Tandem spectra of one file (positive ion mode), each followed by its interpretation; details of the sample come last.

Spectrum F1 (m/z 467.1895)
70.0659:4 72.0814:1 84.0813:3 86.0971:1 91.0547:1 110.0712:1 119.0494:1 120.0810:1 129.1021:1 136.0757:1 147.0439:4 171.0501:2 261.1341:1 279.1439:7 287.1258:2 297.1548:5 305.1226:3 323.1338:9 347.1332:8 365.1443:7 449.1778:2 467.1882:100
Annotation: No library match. Tentative formulas, best first: C22H28N4NaO6+ 0.16. Mass differences fit C6H12O6 to 287.1258. Low-mass fragments fit 136.0757 C8H10NO+, 129.1021 C6H13N2O+, 120.0810 C8H10N+, 110.0712 C5H8N3+, 91.0547 C7H7+, 84.0813 C5H10N+. Energy setting: 27.5.

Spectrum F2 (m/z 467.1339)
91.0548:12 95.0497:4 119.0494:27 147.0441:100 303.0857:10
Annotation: Ion formula probably C25H23O9+. Confidence 0.87. Energy setting: 27.5.
Peak assignments: 91.0548 C7H7+; 119.0494 C8H7O+; 147.0441 C9H7O2+; 303.0857 C16H15O6+

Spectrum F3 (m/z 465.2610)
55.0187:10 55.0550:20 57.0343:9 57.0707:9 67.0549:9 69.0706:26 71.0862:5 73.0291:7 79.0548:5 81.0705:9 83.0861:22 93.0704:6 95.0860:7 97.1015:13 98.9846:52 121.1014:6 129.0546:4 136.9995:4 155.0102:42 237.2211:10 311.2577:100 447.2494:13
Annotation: Tentatively the lipid LPG 16:1 (C22H43O9P, [M+H-H2O]+). Confidence 0.59. Energy setting: 27.5.
Peak assignments: 55.0187 C3H3O+; 55.0550 C4H7+; 57.0343 C3H5O+; 57.0707 C4H9+; 67.0549 C5H7+; 69.0706 C5H9+; 71.0862 C5H11+; 73.0291 C3H5O2+; 79.0548 C6H7+; 81.0705 C6H9+; 83.0861 C6H11+; 93.0704 C7H9+; 95.0860 C7H11+; 97.1015 C7H13+; 98.9846 H4O4P+; 121.1014 C9H13+; 136.9995 C3H6O4P+; 155.0102 C3H8O5P+; 237.2211 C16H29O+; 311.2577 C19H35O3+

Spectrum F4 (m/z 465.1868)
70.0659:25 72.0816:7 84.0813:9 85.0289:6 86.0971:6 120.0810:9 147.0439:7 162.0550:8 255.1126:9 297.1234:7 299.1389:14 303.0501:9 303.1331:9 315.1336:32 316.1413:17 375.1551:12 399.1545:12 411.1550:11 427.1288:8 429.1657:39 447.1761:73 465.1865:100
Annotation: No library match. Tentative formulas, best first: C22H29N2O9+ 0.89. Top candidate: [M+H]+ of C22H28N2O9. Under C22H29N2O9+: assigned ions: 447.1761 C22H27N2O8+, 429.1657 C22H25N2O7+, 411.1550 C22H23N2O6+, 399.1545 C21H23N2O6+, 375.1551 C19H23N2O6+, 315.1336 C17H19N2O4+, 303.0501 C15H11O7+, 299.1389 C17H19N2O3+, 297.1234 C17H17N2O3+, 255.1126 C15H15N2O2+, 162.0550 C9H8NO2+, 147.0439 C9H7O2+, 120.0810 C8H10N+, 86.0971 C5H12N+, 85.0289 C4H5O2+, 84.0813 C5H10N+, 72.0816 C4H10N+, 70.0659 C4H8N+. Mass differences fit H2O to 447.1761, 2 H2O to 429.1657, 3 H2O to 411.1550. Energy setting: 27.5.

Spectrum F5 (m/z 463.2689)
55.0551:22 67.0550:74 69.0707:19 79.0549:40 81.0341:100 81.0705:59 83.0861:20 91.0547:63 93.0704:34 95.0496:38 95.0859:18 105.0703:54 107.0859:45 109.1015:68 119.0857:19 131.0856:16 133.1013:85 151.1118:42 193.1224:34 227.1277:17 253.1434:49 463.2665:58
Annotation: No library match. No formula scored well. Low-mass fragments fit 151.1118 C10H15O+, 133.1013 C10H13+, 131.0856 C10H11+, 119.0857 C9H11+, 109.1015 C8H13+, 107.0859 C8H11+, 105.0703 C8H9+, 95.0859 C7H11+, 95.0496 C6H7O+, 93.0704 C7H9+, 91.0547 C7H7+, 83.0861 C6H11+. Energy setting: 27.5.

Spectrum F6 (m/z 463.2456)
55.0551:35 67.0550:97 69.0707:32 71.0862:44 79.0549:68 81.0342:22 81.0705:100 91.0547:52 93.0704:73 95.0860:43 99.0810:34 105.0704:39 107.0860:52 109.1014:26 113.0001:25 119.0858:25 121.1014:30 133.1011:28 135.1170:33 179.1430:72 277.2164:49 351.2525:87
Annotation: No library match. No formula scored well. Low-mass fragments fit 135.1170 C10H15+, 133.1011 C10H13+, 121.1014 C9H13+, 119.0858 C9H11+, 109.1014 C8H13+, 107.0860 C8H11+, 105.0704 C8H9+, 99.0810 C6H11O+, 95.0860 C7H11+, 93.0704 C7H9+, 91.0547 C7H7+. Energy setting: 27.5.

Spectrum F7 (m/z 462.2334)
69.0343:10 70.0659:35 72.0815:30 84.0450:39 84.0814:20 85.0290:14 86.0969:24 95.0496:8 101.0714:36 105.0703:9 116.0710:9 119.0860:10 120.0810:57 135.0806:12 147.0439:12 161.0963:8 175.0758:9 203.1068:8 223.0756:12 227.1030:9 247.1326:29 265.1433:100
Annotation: Ion formula probably C21H36NO10+. Confidence 0.83. Energy setting: 27.5.
Peak assignments: 69.0343 C4H5O+; 85.0290 C4H5O2+; 95.0496 C6H7O+; 105.0703 C8H9+; 119.0860 C9H11+; 135.0806 C9H11O+; 147.0439 C9H7O2+; 161.0963 C11H13O+; 175.0758 C11H11O2+; 203.1068 C13H15O2+; 223.0756 C15H11O2+; 247.1326 C15H19O3+; 265.1433 C15H21O4+

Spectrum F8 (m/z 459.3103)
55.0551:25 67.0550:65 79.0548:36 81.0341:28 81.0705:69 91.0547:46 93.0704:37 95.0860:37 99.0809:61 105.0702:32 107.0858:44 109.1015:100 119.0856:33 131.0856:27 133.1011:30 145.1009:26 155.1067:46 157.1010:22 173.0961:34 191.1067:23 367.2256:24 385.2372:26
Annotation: Ion formula probably C28H43O5+. Confidence 0.90. Energy setting: 27.5.
Peak assignments: 55.0551 C4H7+; 67.0550 C5H7+; 79.0548 C6H7+; 81.0341 C5H5O+; 81.0705 C6H9+; 91.0547 C7H7+; 93.0704 C7H9+; 95.0860 C7H11+; 99.0809 C6H11O+; 105.0702 C8H9+; 107.0858 C8H11+; 109.1015 C8H13+; 119.0856 C9H11+; 131.0856 C10H11+; 133.1011 C10H13+; 145.1009 C11H13+; 155.1067 C9H15O2+; 157.1010 C12H13+; 173.0961 C12H13O+; 191.1067 C12H15O2+; 385.2372 C24H33O4+

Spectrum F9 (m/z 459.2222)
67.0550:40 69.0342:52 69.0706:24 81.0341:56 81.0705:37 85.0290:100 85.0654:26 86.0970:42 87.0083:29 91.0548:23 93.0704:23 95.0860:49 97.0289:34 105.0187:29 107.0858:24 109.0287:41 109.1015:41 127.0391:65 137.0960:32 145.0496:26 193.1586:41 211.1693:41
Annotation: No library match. No formula scored well. Low-mass fragments fit 145.0496 C6H9O4+, 137.0960 C9H13O+, 127.0391 C6H7O3+, 109.1015 C8H13+, 109.0287 C6H5O2+, 107.0858 C8H11+, 105.0187 C3H5O4+, 97.0289 C5H5O2+, 95.0860 C7H11+, 93.0704 C7H9+, 91.0548 C7H7+, 86.0970 C5H12N+, 85.0290 C4H5O2+. Energy setting: 27.5.

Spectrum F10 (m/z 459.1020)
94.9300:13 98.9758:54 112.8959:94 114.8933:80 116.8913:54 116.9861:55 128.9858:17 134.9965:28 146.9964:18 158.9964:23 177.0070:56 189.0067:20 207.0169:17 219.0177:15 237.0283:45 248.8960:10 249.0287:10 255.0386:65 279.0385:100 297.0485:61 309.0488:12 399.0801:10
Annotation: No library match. No formula scored well. Mass differences fit C6H12O6 to 279.0385, C12H20O10 to 134.9965. Energy setting: 27.5.

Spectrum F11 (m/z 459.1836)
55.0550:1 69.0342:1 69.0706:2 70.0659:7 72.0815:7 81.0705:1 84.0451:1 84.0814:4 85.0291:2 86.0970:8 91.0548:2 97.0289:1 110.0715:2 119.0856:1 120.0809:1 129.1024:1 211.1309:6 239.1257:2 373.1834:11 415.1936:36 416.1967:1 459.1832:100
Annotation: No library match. No formula scored well. Mass differences fit CO2 to 415.1936, C3H2O3 to 373.1834. Low-mass fragments fit 110.0715 C5H8N3+, 86.0970 C5H12N+. Energy setting: 27.5.

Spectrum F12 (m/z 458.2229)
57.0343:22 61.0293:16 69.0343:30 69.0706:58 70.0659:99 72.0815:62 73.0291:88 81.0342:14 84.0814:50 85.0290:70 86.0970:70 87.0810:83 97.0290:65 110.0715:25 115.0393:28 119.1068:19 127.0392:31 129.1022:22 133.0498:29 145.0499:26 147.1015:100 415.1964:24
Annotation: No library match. No formula scored well. Low-mass fragments fit 147.1015 C7H15O3+, 145.0499 C6H9O4+, 133.0498 C5H9O4+, 129.1022 C6H13N2O+, 127.0392 C6H7O3+, 119.1068 C6H15O2+, 115.0393 C5H7O3+, 110.0715 C5H8N3+, 97.0290 C5H5O2+, 86.0970 C5H12N+, 85.0290 C4H5O2+, 84.0814 C5H10N+. Energy setting: 27.5.

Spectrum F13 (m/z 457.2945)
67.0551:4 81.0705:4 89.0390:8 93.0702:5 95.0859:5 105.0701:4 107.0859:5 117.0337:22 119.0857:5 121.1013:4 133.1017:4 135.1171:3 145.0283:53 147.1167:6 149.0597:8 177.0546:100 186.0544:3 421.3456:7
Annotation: Likely formula C28H40O5 ([M+H]+, ion C28H41O5+). Confidence 0.74. Energy setting: 27.5.
Peak assignments: 67.0551 C5H7+; 81.0705 C6H9+; 89.0390 C7H5+; 93.0702 C7H9+; 95.0859 C7H11+; 107.0859 C8H11+; 117.0337 C8H5O+; 119.0857 C9H11+; 121.1013 C9H13+; 145.0283 C9H5O2+; 147.1167 C11H15+; 149.0597 C9H9O2+; 177.0546 C10H9O3+

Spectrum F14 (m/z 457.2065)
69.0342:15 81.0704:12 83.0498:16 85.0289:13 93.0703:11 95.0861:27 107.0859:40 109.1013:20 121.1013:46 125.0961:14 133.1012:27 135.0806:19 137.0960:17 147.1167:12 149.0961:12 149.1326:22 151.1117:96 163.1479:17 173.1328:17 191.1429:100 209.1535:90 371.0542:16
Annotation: Likely formula C22H32O10 ([M+H]+, ion C22H33O10+). Confidence 0.90. Energy setting: 27.5.
Peak assignments: 69.0342 C4H5O+; 81.0704 C6H9+; 83.0498 C5H7O+; 85.0289 C4H5O2+; 93.0703 C7H9+; 95.0861 C7H11+; 107.0859 C8H11+; 109.1013 C8H13+; 121.1013 C9H13+; 125.0961 C8H13O+; 133.1012 C10H13+; 135.0806 C9H11O+; 137.0960 C9H13O+; 147.1167 C11H15+; 149.0961 C10H13O+; 149.1326 C11H17+; 151.1117 C10H15O+; 163.1479 C12H19+; 173.1328 C13H17+; 191.1429 C13H19O+; 209.1535 C13H21O2+
Structure candidates for C22H32O10 [M+H]+, most likely first: CC1=CC(=O)CC(C)(C)C1C=CC(C)OC1OC(COC(=O)CC(=O)O)C(O)C(O)C1O (in silico), p=0.14; none of these, p=0.86

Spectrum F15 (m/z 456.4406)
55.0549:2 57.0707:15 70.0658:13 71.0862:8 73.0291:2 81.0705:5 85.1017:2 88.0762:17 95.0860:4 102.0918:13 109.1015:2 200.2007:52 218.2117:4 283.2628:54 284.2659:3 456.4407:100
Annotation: Ion formula probably C28H58NO3+. Confidence 0.89. Energy setting: 27.5.
Peak assignments: 55.0549 C4H7+; 57.0707 C4H9+; 71.0862 C5H11+; 81.0705 C6H9+; 95.0860 C7H11+; 200.2007 C12H26NO+; 218.2117 C12H28NO2+; 283.2628 C18H35O2+; 456.4407 C28H58NO3+ precursor

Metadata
Species named by the depositors: Vachellia farnesiana
Instrument: Q Exactive
Data set: Reference metabolome of Vachellia farnesiana, several tissues, redundant spectra removed
